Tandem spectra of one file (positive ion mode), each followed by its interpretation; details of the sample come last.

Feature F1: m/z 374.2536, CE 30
59.0604 73% / 74.0963 54% C4H12N+ / 88.1120 100% C5H14N+ / 113.0594 57% C6H9O2+ / 177.2103 30% / 216.8756 34% / 307.9200 35% / 315.9743 32%
Tentative composition C19H36NO6+. This scan alone may not settle the call. Estimated probability 0.83. The spectrum may be mixed. It comes off at 13.4 min.

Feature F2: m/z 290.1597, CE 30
60.3399 26% / 112.3068 25% / 127.0759 50% C7H11O2+ (loss of C6H13NO4) / 169.0866 100% C9H13O3+ (loss of C4H11NO3) / 212.5967 24% / 227.1285 45%
Tentative composition C13H24NO6+. This scan alone may not settle the call. Estimated probability 0.90. The spectrum may be mixed. It comes off at 13.4 min.
Chance of each structure for C13H23NO6 [M+H]+: 0.15 diethyl 2-[(2S)-4-methyl-1-nitropentan-2-yl]propanedioate, CCOC(=O)C(C(=O)OCC)C(CC(C)C)C[N+](=O)[O-] | 0.85 not listed

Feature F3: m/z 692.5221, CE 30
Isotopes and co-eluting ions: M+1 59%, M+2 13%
162.3612 14% / 254.5966 19% / 362.6125 16% / 551.5027 100% C35H67O4+ (loss of C2H8NO4P)
Composition C37H75NO8P+; not identified further. Likely class: Glycerophospholipids. This scan alone may not settle the call. Estimated probability 0.98. It comes off at 13.4 min.

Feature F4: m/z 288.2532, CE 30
54.9524 13% / 55.9640 12% / 64.9882 13% / 88.0758 38% C4H10NO+ / 104.8570 14% / 106.0860 100% C4H12NO2+ (loss of C12H22O) / 227.2011 25% C14H27O2+ (loss of C2H7NO) / 251.2905 13% / 268.0799 13% / 279.2936 12% / 288.2534 17% precursor
Composition C16H34NO3+; not identified further. This scan alone may not settle the call. Estimated probability 0.98. The spectrum may be mixed. It comes off at 13.4 min.
Chance of each structure for C16H33NO3 [M+H]+: 0.29 Lauryl diethanolamide, CCCCCCCCCCCC(=O)N(CCO)CCO | 0.71 not listed

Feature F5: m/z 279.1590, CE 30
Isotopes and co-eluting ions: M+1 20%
57.0700 5% C4H9+ / 126.1117 4% / 149.0231 100% C8H5O3+ (loss of C8H18O)
[M+H]+ of C16H22O4; a weak lead is Dibutyl phthalate, CCCCOC(=O)c1ccccc1C(=O)OCCCC or something close to it. Likely class: Benzene and substituted derivatives. Estimated probability 0.54. It comes off at 13.4 min.
Chance of each structure for C16H22O4 [M+H]+: 0.32 Dibutyl phthalate, CCCCOC(=O)c1ccccc1C(=O)OCCCC | 0.10 Diisobutyl phthalate, CC(C)COC(=O)c1ccccc1C(=O)OCC(C)C | 0.06 Octyl hydrogen phthalate, CCCCCCCCOC(=O)c1ccccc1C(=O)O | 0.52 not listed

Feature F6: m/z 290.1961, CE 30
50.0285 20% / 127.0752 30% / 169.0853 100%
Tentative composition C14H28NO5+. This scan alone may not settle the call. Some main peaks are unassigned, so the spectrum may be mixed. The spectrum may be mixed. It comes off at 13.4 min.

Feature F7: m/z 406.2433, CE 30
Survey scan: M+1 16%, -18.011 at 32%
60.0806 40% C3H10N+ / 88.1120 100% C5H14N+ / 99.0256 33% / 153.1697 30% / 163.0341 33% / 202.2310 36%
Tentative composition C19H36NO8+. This scan alone may not settle the call. Estimated probability 0.87. It comes off at 13.4 min.

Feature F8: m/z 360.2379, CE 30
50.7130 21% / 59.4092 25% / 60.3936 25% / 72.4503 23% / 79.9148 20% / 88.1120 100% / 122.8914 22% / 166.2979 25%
Tentative composition C18H34NO6+. This scan alone may not settle the call. Some main peaks are unassigned, so the spectrum may be mixed. The spectrum may be mixed. It comes off at 13.4 min.

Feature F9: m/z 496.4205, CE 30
58.9179 33% / 88.1121 47% / 89.0596 100% / 92.0246 38% C6H4O+• / 133.0861 87% / 283.1735 52%
Tentative composition C26H58NO7+. Estimated probability 0.68. The spectrum may be mixed. It comes off at 13.4 min.

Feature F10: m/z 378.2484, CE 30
57.0335 84% C3H5O+ / 74.0967 68% C4H12N+ / 97.0644 86% C6H9O+ / 99.0441 100% C5H7O2+ / 256.8959 62% / 332.7699 86% / 344.7125 65%
Composition C18H36NO7+; not identified further. This scan alone may not settle the call. Estimated probability 0.92. The spectrum may be mixed. It comes off at 13.4 min.

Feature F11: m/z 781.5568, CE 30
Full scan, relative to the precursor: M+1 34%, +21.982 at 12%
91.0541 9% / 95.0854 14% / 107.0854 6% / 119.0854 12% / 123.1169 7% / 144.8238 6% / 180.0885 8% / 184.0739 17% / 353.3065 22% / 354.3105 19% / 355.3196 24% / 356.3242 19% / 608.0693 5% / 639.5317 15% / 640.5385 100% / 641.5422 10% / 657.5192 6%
Composition C44H79NO8P+; not identified further. What was isolated is the M+1 isotope of that ion. It comes off at 13.4 min.

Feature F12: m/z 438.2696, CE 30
59.3011 55% / 59.4326 48% / 61.7897 44% / 89.0593 100% C4H9O2+ / 133.0855 62% C6H13O3+ / 239.1490 72% C10H23O6+ (loss of C10H17NO3) / 347.4800 51%
Tentative composition C20H40NO9+. This spectrum alone may not be enough to confirm it. Estimated probability 0.79. The spectrum may be mixed. It comes off at 13.4 min.

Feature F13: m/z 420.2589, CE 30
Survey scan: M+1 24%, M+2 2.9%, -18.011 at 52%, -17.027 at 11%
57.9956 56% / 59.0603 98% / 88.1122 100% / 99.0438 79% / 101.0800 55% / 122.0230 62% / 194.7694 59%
Tentative composition C20H38NO8+. It comes off at 13.4 min.

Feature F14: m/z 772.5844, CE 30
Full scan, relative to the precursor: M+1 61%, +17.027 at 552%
125.4791 5% / 136.9450 6% / 142.6572 5% / 162.6297 5% / 184.0731 100% C5H15NO4P+
Likely formula C43H82NO8P ([M+H]+, ion C43H83NO8P+). Likely class: Glycerophospholipids. This scan alone may not settle the call. Estimated probability 0.86. It comes off at 13.4 min.

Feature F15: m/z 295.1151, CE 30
57.0698 27% C4H9+ / 123.0808 25% C8H11O+ (loss of C5H9NaO5) / 295.1151 100% precursor
Tentative composition C13H20NaO6+. Another ion of the same compound would help confirm this. Estimated probability 0.83. The spectrum may be mixed. It comes off at 13.4 min.

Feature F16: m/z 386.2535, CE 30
88.1120 100% C5H14N+ / 102.1278 22% C6H16N+ / 188.0105 18% / 377.4087 21%
Tentative composition C20H36NO6+. This scan alone may not settle the call. Estimated probability 0.83. The spectrum may be mixed. It comes off at 13.4 min.

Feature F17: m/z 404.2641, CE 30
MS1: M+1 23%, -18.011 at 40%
59.0602 29% / 60.0809 27% C3H10N+ / 74.0961 21% C4H12N+ / 88.1118 100% C5H14N+ / 97.0647 24% C6H9O+ / 178.2191 19% / 193.9634 19% / 207.1655 21%
Tentative composition C20H38NO7+. Another ion of the same compound would help confirm this. Estimated probability 0.77. It comes off at 13.4 min.

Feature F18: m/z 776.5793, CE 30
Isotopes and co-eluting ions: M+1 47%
337.2732 100% C21H37O3+ / 344.9893 10% / 596.5674 19%
Tentative composition C42H83NO9P+. It comes off at 13.4 min.

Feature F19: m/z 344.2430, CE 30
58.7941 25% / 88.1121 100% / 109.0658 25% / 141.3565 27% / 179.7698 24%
Composition C18H34NO5+; not identified further. This scan alone may not settle the call. The spectrum may be mixed. It comes off at 13.4 min.

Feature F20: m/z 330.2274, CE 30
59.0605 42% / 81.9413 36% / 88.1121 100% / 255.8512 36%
Tentative composition C17H32NO5+. Some main peaks are unassigned, so the spectrum may be mixed. The spectrum may be mixed. It comes off at 13.4 min.

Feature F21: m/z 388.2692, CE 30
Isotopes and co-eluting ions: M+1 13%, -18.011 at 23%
88.1119 100% C5H14N+ / 119.0214 13% / 146.1187 13% / 158.1510 13% / 170.9637 13% / 228.2126 15% / 375.7307 13%
Tentative composition C20H38NO6+. Another ion of the same compound would help confirm this. Estimated probability 0.57. It comes off at 13.4 min.

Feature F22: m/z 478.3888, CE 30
59.0604 8% / 88.1118 100% C5H14N+ / 101.0346 6% / 178.2232 6% / 278.7263 7% / 314.0735 6% / 322.2278 6% / 348.3583 5%
Tentative composition C29H52NO4+. Estimated probability 0.65. The spectrum may be mixed. It comes off at 13.4 min.

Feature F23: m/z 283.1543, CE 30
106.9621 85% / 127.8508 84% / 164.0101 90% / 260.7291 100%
Tentative composition C15H23O5+. This scan alone may not settle the call. Some main peaks are unassigned, so the spectrum may be mixed. The spectrum may be mixed. It comes off at 13.4 min.

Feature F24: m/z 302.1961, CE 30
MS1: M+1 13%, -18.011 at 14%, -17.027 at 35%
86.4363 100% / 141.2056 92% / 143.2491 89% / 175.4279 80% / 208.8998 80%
Tentative composition C15H28NO5+. This scan alone may not settle the call. Some main peaks are unassigned, so the spectrum may be mixed. It comes off at 13.4 min.

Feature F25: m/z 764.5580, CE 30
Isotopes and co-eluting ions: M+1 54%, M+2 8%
83.0857 95% C6H11+ / 97.1008 100% C7H13+ / 111.1171 54% C8H15+ / 456.0576 21% / 623.5382 90% C42H71O3+ (loss of C2H8NO4P)
Tentative composition C44H79NO7P+. Estimated probability 0.59. It comes off at 13.4 min.

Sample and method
Sample origin: Caenorhabditis elegans
Instrument: Thermo Orbitrap ID-X Tribrid
Genotype: osm-8(dr170) mutant
Method: positive mode lipidomics, C18
Material: whole worms (day 1 adults)
Medium: NGM plates with OP50, 51 mM NaCl
Time: day 1 adult
This injection: sample source: C.Elegans tissue
Project: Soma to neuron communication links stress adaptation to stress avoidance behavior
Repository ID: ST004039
